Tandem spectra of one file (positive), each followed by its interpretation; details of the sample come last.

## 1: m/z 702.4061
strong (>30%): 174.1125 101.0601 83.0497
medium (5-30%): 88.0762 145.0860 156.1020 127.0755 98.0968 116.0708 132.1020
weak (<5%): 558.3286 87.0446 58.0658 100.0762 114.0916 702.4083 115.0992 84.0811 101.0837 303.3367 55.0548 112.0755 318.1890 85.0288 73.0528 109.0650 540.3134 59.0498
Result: Likely Turimycin, COC1C(O)CC(=O)OC(C)CC=CC=CC(O)C(C)CC(CC=O)C1OC1OC(C)C(OC2CC(C)(O)C(O)C(C)O2)C(N(C)C)C1O (C35H59NO13, [M+H]+). Class: Organooxygen compounds. Confidence 0.78. RT 3.7 min.
Peak assignments: 83.0497: C5H7O+; 88.0762: C4H10NO+; 98.0968: C6H12N+; 101.0601: C5H9O2+; 116.0708: C5H10NO2+; 127.0755: C7H11O2+; 132.1020: C6H14NO2+; 145.0860: C7H13O3+; 156.1020: C8H14NO2+; 174.1125: C8H16NO3+; 558.3286: C28H48NO10+; 702.4083: C35H60NO13+ (precursor)
Chance of each structure for C35H59NO13 [M+H]+: 0.78 Turimycin, COC1C(O)CC(=O)OC(C)CC=CC=CC(O)C(C)CC(CC=O)C1OC1OC(C)C(OC2CC(C)(O)C(O)C(C)O2)C(N(C)C)C1O; 0.22 none of these

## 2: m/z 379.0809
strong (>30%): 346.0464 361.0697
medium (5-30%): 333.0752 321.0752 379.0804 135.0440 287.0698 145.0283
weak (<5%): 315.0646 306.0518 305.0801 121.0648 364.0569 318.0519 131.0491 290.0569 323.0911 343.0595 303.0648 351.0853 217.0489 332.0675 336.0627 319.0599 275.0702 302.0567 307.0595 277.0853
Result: Ion C21H15O7+, likely [M+H]+ of C21H14O7; structure open. RT 4.8 min.

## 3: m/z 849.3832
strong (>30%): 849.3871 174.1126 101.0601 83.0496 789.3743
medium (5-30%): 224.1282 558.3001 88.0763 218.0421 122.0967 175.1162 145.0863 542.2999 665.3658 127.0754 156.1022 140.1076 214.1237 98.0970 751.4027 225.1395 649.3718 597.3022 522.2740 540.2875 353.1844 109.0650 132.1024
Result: [M+K]+ of C46H58N4O9; probably vinblastine, CCC1(O)CC2CN(CCc3c([nH]c4ccccc34)C(C(=O)OC)(c3cc4c(cc3OC)N(C)C3C(O)(C(=O)OC)C(OC(C)=O)C5(CC)C=CCN6CCC43C65)C2)C1 or a near isomer. This scan alone may not settle the call. Confidence 0.78. RT 5.1 min.
Peak assignments: 83.0496: C5H7O+; 88.0763: C4H10NO+; 98.0970: C6H12N+; 101.0601: C5H9O2+; 109.0650: C7H9O+; 122.0967: C8H12N+; 127.0754: C7H11O2+; 132.1024: C6H14NO2+; 140.1076: C8H14NO+; 145.0863: C7H13O3+; 156.1022: C8H14NO2+; 174.1126: C8H16NO3+; 214.1237: C14H16NO+; 218.0421: C6H13KNO5+; 224.1282: C12H18NO3+; 225.1395: C15H17N2+; 353.1844: C16H30KN2O4+; 522.2740: C28H41KN3O4+; 542.2999: C28H45KN3O5+; 597.3022: C41H41O4+; 789.3743: C45H56KN3O7+•; 849.3871: C46H58KN4O9+ (precursor)
Chance of each structure for C46H58N4O9 [M+K]+: 0.18 vinblastine, CCC1(O)CC2CN(CCc3c([nH]c4ccccc34)C(C(=O)OC)(c3cc4c(cc3OC)N(C)C3C(O)(C(=O)OC)C(OC(C)=O)C5(CC)C=CCN6CCC43C65)C2)C1; 0.03 Vinrosidine, CCC1CN2CCc3c([nH]c4ccccc34)C(C(=O)OC)(c3cc4c(cc3OC)N(C)C3C(O)(C(=O)OC)C(OC(C)=O)C5(CC)C=CCN6CCC43C65)CC(C2)C1O; 0.79 none of these

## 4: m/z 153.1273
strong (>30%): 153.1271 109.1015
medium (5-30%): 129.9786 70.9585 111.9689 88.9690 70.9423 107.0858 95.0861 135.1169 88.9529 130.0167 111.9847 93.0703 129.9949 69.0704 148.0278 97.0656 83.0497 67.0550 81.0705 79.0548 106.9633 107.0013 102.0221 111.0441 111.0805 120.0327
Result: Composition C10H17O+; not identified further. RT 5.4 min.

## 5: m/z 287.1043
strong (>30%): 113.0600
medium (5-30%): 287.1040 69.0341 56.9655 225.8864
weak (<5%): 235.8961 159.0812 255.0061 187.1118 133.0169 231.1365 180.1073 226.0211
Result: Ion formula probably C15H20KO3+. Another ion of the same compound would help confirm this. Confidence 0.75. RT 7.9 min.
Peak assignments: 69.0341: C4H5O+; 113.0600: C6H9O2+; 287.1040: C15H20KO3+ (precursor)

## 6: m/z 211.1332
strong (>30%): 123.0807 153.0910 211.1315
medium (5-30%): 111.0441 151.1115 125.0963 71.0498 69.0705 165.1275 107.0861 95.0859 85.0288 81.0706 193.1588 137.9675 119.9571 141.0906 109.1015 57.0707 85.0653 169.1237 70.0657 125.0591 127.0754 93.0705 155.1072 133.1017 86.0969
Result: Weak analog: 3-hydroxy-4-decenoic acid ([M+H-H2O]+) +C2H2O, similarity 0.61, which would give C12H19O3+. Candidate ion formulas, none certain: C12H19O3+ (72% of fragment height). If C12H19O3+: peaks explained: 165.1275 C11H17O+, 155.1072 C9H15O2+, 153.0910 C9H13O2+, 151.1115 C10H15O+, 141.0906 C8H13O2+, 133.1017 C10H13+, 127.0754 C7H11O2+, 125.0963 C8H13O+, 125.0591 C7H9O2+, 123.0807 C8H11O+, 111.0441 C6H7O2+, 109.1015 C8H13+, 107.0861 C8H11+, 95.0859 C7H11+, 93.0705 C7H9+, 85.0653 C5H9O+, 85.0288 C4H5O2+, 81.0706 C6H9+, 71.0498 C4H7O+, 69.0705 C5H9+, 57.0707 C4H9+. Neutral losses: CH2O2 to 165.1275, C2H4O2 to 151.1115. RT 8.6 min.

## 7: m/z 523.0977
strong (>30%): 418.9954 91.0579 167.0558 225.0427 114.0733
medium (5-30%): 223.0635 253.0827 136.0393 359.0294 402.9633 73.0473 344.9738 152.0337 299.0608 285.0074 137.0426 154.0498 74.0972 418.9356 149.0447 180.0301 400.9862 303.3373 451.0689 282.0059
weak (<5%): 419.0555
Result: Reads as siloxane background ion. Confidence 0.95. RT 10.0 min.

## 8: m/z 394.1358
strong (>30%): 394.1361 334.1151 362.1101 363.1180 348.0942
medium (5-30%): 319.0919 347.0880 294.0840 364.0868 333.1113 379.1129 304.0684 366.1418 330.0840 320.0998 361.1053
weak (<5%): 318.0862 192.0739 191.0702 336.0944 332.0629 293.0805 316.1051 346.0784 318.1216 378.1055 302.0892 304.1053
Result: Ion formula probably C23H21O6+. What was isolated is the M+1 isotope of that ion. RT 10.1 min.

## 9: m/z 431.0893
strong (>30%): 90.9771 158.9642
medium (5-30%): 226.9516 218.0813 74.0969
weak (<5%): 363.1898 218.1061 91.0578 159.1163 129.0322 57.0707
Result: Reads as inorganic or metal-containing ion. Confidence 0.80. RT 10.1 min.

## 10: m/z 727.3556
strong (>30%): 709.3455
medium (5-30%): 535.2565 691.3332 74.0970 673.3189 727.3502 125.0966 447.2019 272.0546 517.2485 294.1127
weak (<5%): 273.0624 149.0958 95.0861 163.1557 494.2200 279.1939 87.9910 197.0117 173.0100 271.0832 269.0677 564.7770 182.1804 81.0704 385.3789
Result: Neutral losses: H2O to 709.3455. By mass alone: 125.0966 C8H13O+, 74.0970 C4H12N+. RT 11.5 min.

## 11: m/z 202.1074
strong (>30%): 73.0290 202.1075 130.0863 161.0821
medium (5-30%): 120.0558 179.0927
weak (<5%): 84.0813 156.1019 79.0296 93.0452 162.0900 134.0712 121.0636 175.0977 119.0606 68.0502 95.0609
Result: Composition C9H16NO4+; not identified further. Class: Carboxylic acids and derivatives. This scan alone may not settle the call. Confidence 0.97. RT 11.5 min.
Peak assignments: 73.0290: C3H5O2+; 130.0863: C6H12NO2+ loss of C3H4O2; 202.1075: C9H16NO4+ (precursor)

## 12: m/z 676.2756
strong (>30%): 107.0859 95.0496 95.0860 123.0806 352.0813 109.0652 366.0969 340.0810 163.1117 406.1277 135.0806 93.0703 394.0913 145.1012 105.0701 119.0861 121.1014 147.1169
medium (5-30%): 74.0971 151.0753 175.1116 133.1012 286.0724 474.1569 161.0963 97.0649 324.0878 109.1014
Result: Candidate ion formulas, none certain: C37H42NO11+ (100% of fragment height). If C37H42NO11+: assigned ions: 474.1569 C27H24NO7+, 406.1277 C23H20NO6+, 394.0913 C21H16NO7+, 366.0969 C20H16NO6+, 352.0813 C19H14NO6+, 340.0810 C18H14NO6+, 324.0878 C18H14NO5+, 175.1116 C12H15O+, 163.1117 C11H15O+, 161.0963 C11H13O+, 151.0753 C9H11O2+, 147.1169 C11H15+, 145.1012 C11H13+, 135.0806 C9H11O+, 133.1012 C10H13+, 123.0806 C8H11O+, 121.1014 C9H13+, 119.0861 C9H11+, 109.1014 C8H13+, 109.0652 C7H9O+, 107.0859 C8H11+, 105.0701 C8H9+, 97.0649 C6H9O+, 95.0860 C7H11+, 95.0496 C6H7O+, 93.0703 C7H9+, 74.0971 C4H12N+. RT 11.6 min.

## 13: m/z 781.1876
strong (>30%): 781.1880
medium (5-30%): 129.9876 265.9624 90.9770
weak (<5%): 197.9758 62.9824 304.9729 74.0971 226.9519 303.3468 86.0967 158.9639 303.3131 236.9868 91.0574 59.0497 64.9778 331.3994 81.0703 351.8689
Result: By mass alone: 86.0967 C5H12N+, 81.0703 C6H9+, 74.0971 C4H12N+, 59.0497 C3H7O+. RT 12.0 min.

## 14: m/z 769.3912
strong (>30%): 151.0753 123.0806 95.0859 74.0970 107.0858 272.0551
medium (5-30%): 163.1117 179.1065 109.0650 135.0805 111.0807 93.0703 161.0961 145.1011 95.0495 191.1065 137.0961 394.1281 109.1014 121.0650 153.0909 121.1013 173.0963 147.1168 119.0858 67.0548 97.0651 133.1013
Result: [M+H]+ of C41H56N2O12; a weak lead is CCCNCc1c2c(O)c3c(O)c(C)c4c(c3c1O)C(=O)C(C)(OC=CC(OC)C(C)C(OC(C)=O)C(C)C(O)C(C)C(O)C(C)C=CC=C(C)C(=O)N2)O4 or something close to it. Confidence 0.52. RT 12.9 min.
Peak assignments: 67.0548: C5H7+; 74.0970: C4H12N+; 93.0703: C7H9+; 95.0495: C6H7O+; 95.0859: C7H11+; 97.0651: C6H9O+; 107.0858: C8H11+; 109.0650: C7H9O+; 109.1014: C8H13+; 111.0807: C7H11O+; 119.0858: C9H11+; 121.0650: C8H9O+; 121.1013: C9H13+; 123.0806: C8H11O+; 133.1013: C10H13+; 135.0805: C9H11O+; 137.0961: C9H13O+; 145.1011: C11H13+; 147.1168: C11H15+; 151.0753: C9H11O2+; 153.0909: C9H13O2+; 161.0961: C11H13O+; 163.1117: C11H15O+; 173.0963: C12H13O+; 179.1065: C11H15O2+; 191.1065: C12H15O2+; 272.0551: C14H10NO5+; 394.1281: C22H20NO6+
Chance of each structure for C41H56N2O12 [M+H]+: 0.29 CCN(CC)C(=O)COc1cc2c(O)c3c(O)c(C)c4c(c13)C(=O)C(C)(OC=CC(OC)C(C)C(O)C(C)C(O)C(C)C(O)C(C)C=CC=C(C)C(=O)N2)O4; 0.07 CCCNCc1c2c(O)c3c(O)c(C)c4c(c3c1O)C(=O)C(C)(OC=CC(OC)C(C)C(OC(C)=O)C(C)C(O)C(C)C(O)C(C)C=CC=C(C)C(=O)N2)O4; 0.64 none of these

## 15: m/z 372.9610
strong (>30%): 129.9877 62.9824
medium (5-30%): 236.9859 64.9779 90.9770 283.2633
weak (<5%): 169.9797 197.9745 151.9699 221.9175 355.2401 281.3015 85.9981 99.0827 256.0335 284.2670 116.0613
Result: Reads as inorganic or metal-containing ion. Confidence 0.80. RT 13.0 min.

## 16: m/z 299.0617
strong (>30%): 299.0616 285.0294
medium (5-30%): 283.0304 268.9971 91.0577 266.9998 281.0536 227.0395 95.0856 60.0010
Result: Reads as metal adduct ion. Confidence 0.52. RT 14.2 min.

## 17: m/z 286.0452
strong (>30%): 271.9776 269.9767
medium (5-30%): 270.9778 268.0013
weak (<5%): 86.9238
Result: Reads as inorganic or metal-containing ion. This scan alone may not settle the call. Confidence 0.78. RT 14.9 min.

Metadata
Acquired on: Q Exactive HF
Preparation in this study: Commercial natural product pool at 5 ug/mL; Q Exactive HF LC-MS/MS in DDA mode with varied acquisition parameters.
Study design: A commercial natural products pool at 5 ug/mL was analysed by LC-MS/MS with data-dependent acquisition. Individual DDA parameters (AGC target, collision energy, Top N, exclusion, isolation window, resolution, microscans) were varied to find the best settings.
Dose: 5 ug/mL
Method: DDA, AGC target 5E6
Material: commercial natural products pool
Title: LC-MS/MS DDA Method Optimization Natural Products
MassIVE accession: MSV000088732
